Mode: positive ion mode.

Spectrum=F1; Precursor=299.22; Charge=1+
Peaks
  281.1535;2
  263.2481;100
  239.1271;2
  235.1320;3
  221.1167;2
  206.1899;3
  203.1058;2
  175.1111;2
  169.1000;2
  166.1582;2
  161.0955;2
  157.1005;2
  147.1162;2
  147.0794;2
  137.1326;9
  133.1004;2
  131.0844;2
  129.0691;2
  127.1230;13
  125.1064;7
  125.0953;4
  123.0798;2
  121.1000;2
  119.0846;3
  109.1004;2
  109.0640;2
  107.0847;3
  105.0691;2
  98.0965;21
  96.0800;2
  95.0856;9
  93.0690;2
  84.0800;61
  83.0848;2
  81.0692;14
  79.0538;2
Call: Low-mass fragments fit 137.1326 C10H17+, 127.1230 C7H15N2+, 98.0965 C6H12N+, 95.0856 C7H11+. It comes off at 6.9 min.

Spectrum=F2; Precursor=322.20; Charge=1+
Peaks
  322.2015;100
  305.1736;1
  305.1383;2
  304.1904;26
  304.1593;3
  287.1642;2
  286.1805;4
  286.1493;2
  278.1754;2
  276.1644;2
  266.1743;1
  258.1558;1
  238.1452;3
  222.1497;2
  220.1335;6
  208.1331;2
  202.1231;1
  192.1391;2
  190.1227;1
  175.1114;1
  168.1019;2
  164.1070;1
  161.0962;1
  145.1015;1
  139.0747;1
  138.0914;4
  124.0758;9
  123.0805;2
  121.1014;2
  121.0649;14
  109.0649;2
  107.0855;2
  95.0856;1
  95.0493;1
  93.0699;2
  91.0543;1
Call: Low-mass fragments fit 164.1070 C10H14NO+, 138.0914 C8H12NO+, 124.0758 C7H10NO+, 123.0805 C8H11O+, 121.1014 C9H13+, 121.0649 C8H9O+, 109.0649 C7H9O+, 107.0855 C8H11+, 95.0856 C7H11+, 93.0699 C7H9+. It comes off at 7.0 min.

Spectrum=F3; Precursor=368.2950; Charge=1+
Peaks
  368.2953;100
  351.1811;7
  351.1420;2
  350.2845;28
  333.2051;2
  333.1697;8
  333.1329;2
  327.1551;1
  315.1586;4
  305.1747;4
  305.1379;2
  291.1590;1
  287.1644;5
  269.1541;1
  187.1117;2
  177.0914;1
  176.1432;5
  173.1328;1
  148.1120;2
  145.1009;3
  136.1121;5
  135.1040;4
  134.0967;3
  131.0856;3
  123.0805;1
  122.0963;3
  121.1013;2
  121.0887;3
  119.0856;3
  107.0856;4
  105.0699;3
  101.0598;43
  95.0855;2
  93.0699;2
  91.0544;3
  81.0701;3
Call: Low-mass fragments fit 136.1121 C9H14N+, 134.0967 C9H12N+, 131.0856 C10H11+, 122.0963 C8H12N+, 119.0856 C9H11+, 107.0856 C8H11+, 105.0699 C8H9+, 101.0598 C5H9O2+, 95.0855 C7H11+, 93.0699 C7H9+, 91.0544 C7H7+, 81.0701 C6H9+. It comes off at 7.1 min.

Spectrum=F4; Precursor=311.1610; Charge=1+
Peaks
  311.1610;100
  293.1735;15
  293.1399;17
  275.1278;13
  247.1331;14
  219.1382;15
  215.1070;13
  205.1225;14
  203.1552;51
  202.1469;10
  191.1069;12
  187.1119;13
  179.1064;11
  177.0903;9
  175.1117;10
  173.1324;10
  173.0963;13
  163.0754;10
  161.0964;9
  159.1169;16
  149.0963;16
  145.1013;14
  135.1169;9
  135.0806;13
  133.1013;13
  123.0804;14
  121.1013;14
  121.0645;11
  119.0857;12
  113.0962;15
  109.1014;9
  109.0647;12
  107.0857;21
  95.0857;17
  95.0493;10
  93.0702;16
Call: Low-mass fragments fit 173.1324 C13H17+, 159.1169 C12H15+, 149.0963 C10H13O+, 135.1169 C10H15+, 135.0806 C9H11O+, 123.0804 C8H11O+, 121.1013 C9H13+, 119.0857 C9H11+, 113.0962 C7H13O+, 109.1014 C8H13+, 109.0647 C7H9O+, 107.0857 C8H11+, 95.0857 C7H11+, 95.0493 C6H7O+, 93.0702 C7H9+. It comes off at 7.2 min.

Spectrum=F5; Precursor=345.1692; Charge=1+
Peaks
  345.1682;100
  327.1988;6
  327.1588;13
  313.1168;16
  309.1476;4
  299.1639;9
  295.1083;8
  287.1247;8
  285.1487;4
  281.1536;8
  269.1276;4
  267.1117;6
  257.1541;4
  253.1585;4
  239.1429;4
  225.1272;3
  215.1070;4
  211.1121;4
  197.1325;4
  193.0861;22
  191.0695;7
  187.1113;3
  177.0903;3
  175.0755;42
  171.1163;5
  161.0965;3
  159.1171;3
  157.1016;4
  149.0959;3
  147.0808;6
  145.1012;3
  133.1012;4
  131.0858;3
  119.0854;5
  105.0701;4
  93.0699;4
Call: Low-mass fragments fit 159.1171 C12H15+, 157.1016 C12H13+, 149.0959 C10H13O+, 131.0858 C10H11+, 119.0854 C9H11+, 105.0701 C8H9+, 93.0699 C7H9+. It comes off at 7.3 min.

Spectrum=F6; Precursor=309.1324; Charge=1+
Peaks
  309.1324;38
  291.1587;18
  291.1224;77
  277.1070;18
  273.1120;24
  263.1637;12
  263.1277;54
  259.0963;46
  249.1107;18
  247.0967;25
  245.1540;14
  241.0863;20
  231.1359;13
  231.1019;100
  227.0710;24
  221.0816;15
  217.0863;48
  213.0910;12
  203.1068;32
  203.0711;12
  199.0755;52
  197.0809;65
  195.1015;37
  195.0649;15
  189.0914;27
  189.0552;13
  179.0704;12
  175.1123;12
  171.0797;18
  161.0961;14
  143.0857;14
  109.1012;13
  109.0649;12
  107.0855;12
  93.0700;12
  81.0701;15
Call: Low-mass fragments fit 143.0857 C11H11+, 109.1012 C8H13+, 109.0649 C7H9O+, 107.0855 C8H11+, 93.0700 C7H9+, 81.0701 C6H9+. It comes off at 7.3 min.

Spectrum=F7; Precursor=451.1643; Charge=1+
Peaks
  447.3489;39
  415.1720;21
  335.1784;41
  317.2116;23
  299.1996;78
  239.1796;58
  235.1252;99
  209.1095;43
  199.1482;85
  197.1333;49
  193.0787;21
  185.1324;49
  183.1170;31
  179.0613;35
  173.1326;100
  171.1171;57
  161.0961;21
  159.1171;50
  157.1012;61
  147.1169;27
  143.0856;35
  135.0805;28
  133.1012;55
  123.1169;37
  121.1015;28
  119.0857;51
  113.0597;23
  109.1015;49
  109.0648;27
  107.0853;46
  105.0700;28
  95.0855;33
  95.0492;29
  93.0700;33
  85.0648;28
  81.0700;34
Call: Low-mass fragments fit 173.1326 C13H17+, 171.1171 C13H15+, 159.1171 C12H15+, 157.1012 C12H13+, 147.1169 C11H15+, 143.0856 C11H11+, 135.0805 C9H11O+, 123.1169 C9H15+, 121.1015 C9H13+, 119.0857 C9H11+, 113.0597 C6H9O2+, 109.1015 C8H13+, 109.0648 C7H9O+, 107.0853 C8H11+, 105.0700 C8H9+, 95.0855 C7H11+, 95.0492 C6H7O+, 93.0700 C7H9+, 85.0648 C5H9O+, 81.0700 C6H9+. It comes off at 7.3 min.

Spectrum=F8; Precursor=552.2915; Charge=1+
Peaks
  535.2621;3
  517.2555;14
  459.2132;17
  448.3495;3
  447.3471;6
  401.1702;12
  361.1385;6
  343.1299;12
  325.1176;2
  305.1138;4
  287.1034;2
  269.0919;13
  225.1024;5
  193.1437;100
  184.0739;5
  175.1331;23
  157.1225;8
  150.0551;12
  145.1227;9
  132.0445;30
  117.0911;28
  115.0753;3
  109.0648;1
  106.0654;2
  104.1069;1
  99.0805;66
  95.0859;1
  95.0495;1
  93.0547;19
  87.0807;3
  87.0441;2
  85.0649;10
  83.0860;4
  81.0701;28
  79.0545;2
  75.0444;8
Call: Low-mass fragments fit 157.1225 C9H17O2+, 145.1227 C8H17O2+, 117.0911 C6H13O2+, 99.0805 C6H11O+, 93.0547 C3H9O3+, 85.0649 C5H9O+, 81.0701 C6H9+, 75.0444 C3H7O2+. It comes off at 7.3 min.

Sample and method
Source given for the study: environmental samples
Mass spectrometer: Q Exactive
Run details: material: seawater dissolved organic matter; latitude and longitude as deposited: 34.85 N, 121.44 W; method: C18 reverse phase, positive ESI, Q Exactive; extract: PPL solid-phase extraction, methanol elution
Study: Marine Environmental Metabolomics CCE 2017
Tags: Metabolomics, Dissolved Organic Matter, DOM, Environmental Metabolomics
